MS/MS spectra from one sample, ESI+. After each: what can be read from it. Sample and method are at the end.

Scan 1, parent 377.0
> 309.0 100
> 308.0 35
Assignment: Reads as inorganic or metal-containing ion. This scan alone may not settle the call. Eluted at 26.3 min. Energy setting: 35.

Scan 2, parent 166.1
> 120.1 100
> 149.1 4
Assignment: Ion formula probably C9H12NO2+. Eluted at 14.7 min. Energy setting: 35.

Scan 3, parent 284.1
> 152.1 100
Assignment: Ion formula probably C10H14N5O5+. This scan alone may not settle the call. Eluted at 12.7 min. Energy setting: 35.
Ranked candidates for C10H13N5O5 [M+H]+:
Guanosine, Nc1nc2c(ncn2C2OC(CO)C(O)C2O)c(=O)[nH]1, p=20%
other, p=80%

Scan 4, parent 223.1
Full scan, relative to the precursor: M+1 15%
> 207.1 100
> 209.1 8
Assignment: Ion formula probably C11H15N2O3+. This ion alone may not settle the call. Eluted at 12.5 min. Energy setting: 35.

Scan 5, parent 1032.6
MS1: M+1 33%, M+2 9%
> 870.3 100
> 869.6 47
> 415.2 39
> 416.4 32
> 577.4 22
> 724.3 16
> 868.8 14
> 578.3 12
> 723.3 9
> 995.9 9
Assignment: Ion formula probably C51H83O21+. What was isolated is the M+1 isotope of that ion. Eluted at 24.1 min. Energy setting: 35.

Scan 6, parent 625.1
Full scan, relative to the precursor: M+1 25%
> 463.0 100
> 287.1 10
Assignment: Ion formula probably C27H29O17+. This scan alone may not settle the call. Eluted at 17.9 min. Energy setting: 35.
Ranked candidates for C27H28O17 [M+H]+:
Luteolin 4'-glucoside 7-galacturonide, O=C(O)C1OC(Oc2cc(O)c3c(=O)cc(-c4ccc(OC5OC(CO)C(O)C(O)C5O)c(O)c4)oc3c2)C(O)C(O)C1O, p=33%
other, p=67%

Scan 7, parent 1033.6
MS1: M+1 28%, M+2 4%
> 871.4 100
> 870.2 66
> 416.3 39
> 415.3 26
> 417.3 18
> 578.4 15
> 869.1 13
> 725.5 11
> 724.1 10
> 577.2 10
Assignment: Ion formula probably C51H83O21+. What was isolated is the M+2 isotope of that ion. Eluted at 24.2 min. Energy setting: 35.

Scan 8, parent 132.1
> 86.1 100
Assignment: Ion formula probably C6H14NO2+. This scan alone may not settle the call. The spectrum may be mixed. Eluted at 12.8 min. Energy setting: 35.

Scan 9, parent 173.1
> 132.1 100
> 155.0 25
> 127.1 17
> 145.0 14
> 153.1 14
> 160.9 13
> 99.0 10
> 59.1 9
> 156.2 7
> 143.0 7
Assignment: Ion formula probably C8H17N2O2+. This ion alone may not settle the call. Eluted at 12.1 min. Energy setting: 35.

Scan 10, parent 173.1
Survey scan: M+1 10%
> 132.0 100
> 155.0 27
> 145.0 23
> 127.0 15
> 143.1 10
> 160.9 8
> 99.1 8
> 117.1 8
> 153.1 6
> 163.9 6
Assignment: Ion formula probably C8H17N2O2+. This ion alone may not settle the call. Eluted at 12.9 min. Energy setting: 35.

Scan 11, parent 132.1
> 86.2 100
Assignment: Ion formula probably C6H14NO2+. This scan alone may not settle the call. Eluted at 12.5 min. Energy setting: 35.

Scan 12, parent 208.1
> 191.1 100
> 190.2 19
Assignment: Ion formula probably C10H11ClN3+. This scan alone may not settle the call. Eluted at 12.1 min. Energy setting: 35.

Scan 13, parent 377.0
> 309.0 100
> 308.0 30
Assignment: Reads as inorganic or metal-containing ion. This scan alone may not settle the call. Eluted at 15.1 min. Energy setting: 35.

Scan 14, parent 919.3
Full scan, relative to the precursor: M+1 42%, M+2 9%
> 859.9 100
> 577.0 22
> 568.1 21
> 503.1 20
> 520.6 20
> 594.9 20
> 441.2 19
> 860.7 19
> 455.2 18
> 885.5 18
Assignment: Ion formula probably C42H47O23+. This scan alone may not settle the call. Eluted at 22.7 min. Energy setting: 35.

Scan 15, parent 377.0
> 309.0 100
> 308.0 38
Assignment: Reads as inorganic or metal-containing ion. Eluted at 14.6 min. Energy setting: 35.

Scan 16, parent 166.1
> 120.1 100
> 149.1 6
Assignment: Ion formula probably C9H12NO2+. This scan alone may not settle the call. Eluted at 15.0 min. Energy setting: 35.

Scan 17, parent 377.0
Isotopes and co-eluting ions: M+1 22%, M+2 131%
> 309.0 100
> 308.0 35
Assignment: Reads as inorganic or metal-containing ion. This scan alone may not settle the call. Eluted at 26.2 min. Energy setting: 35.

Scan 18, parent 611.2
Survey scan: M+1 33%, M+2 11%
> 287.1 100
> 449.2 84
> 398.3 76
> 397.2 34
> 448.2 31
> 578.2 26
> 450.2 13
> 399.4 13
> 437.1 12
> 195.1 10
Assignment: Ion formula probably C27H31O16+. Eluted at 21.1 min. Energy setting: 35.

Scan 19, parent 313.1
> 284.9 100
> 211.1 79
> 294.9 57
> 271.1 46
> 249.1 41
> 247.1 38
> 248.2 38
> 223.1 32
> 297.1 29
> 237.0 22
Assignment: Reads as multiply charged ion. This ion alone may not settle the call. Eluted at 17.4 min. Energy setting: 35.

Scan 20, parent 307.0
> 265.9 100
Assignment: Reads as inorganic or metal-containing ion. Eluted at 21.0 min. Energy setting: 35.

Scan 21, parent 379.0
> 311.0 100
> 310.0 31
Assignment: Reads as inorganic or metal-containing ion. This scan alone may not settle the call. Eluted at 14.5 min. Energy setting: 35.

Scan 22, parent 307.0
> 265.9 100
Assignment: Reads as inorganic or metal-containing ion. Eluted at 13.8 min. Energy setting: 35.

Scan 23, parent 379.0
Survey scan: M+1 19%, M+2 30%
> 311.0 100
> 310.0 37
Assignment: Reads as inorganic or metal-containing ion. This scan alone may not settle the call. Eluted at 26.3 min. Energy setting: 35.

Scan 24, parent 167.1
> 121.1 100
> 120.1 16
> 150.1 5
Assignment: Ion formula probably C9H12NO2+. What was isolated is the M+1 isotope of that ion. Eluted at 14.9 min. Energy setting: 35.

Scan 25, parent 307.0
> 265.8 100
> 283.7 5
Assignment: Reads as inorganic or metal-containing ion. Eluted at 15.5 min. Energy setting: 35.

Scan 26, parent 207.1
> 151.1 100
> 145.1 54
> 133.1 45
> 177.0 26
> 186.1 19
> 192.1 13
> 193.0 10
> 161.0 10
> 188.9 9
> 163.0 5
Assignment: Ion formula C11H15N2O2+; adduct and structure open. This ion alone may not settle the call. Eluted at 14.7 min. Energy setting: 35.

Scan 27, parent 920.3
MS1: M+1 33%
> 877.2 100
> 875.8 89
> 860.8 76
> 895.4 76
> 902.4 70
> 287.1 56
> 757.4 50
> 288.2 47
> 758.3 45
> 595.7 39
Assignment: Ion formula probably C42H47O23+. What was isolated is the M+1 isotope of that ion. Eluted at 22.5 min. Energy setting: 35.

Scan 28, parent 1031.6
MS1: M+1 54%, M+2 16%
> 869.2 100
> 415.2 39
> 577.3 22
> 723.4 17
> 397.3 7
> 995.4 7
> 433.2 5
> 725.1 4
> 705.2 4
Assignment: Ion formula probably C51H83O21+. Eluted at 24.1 min. Energy setting: 35.

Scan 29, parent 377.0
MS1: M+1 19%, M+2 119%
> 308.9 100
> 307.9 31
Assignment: Reads as inorganic or metal-containing ion. This scan alone may not settle the call. Eluted at 25.3 min. Energy setting: 35.

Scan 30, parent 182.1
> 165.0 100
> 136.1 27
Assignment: Ion formula C9H12NO3+; adduct and structure open. This scan alone may not settle the call. Eluted at 12.3 min. Energy setting: 35.

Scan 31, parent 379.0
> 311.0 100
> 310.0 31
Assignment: Reads as inorganic or metal-containing ion. This scan alone may not settle the call. Eluted at 26.1 min. Energy setting: 35.

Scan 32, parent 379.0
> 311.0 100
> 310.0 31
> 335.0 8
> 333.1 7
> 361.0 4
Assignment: Reads as inorganic or metal-containing ion. This scan alone may not settle the call. Eluted at 16.5 min. Energy setting: 35.

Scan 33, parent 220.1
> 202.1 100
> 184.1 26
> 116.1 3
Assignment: Ion formula C9H18NO5+; adduct and structure open. This scan alone may not settle the call. Eluted at 15.3 min. Energy setting: 35.

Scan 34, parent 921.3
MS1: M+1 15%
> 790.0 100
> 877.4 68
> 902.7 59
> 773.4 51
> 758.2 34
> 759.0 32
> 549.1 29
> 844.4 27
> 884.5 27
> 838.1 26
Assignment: Ion formula probably C42H47O23+. What was isolated is the M+2 isotope of that ion. Eluted at 22.6 min. Energy setting: 35.

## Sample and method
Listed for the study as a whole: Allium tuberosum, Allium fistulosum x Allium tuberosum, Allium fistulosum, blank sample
Instrument: LTQ-FT (Thermo Fisher Scientific)
This injection: tissue: leaf; cultivar: Nissatonegi; organism: Allium fistulosum
Project: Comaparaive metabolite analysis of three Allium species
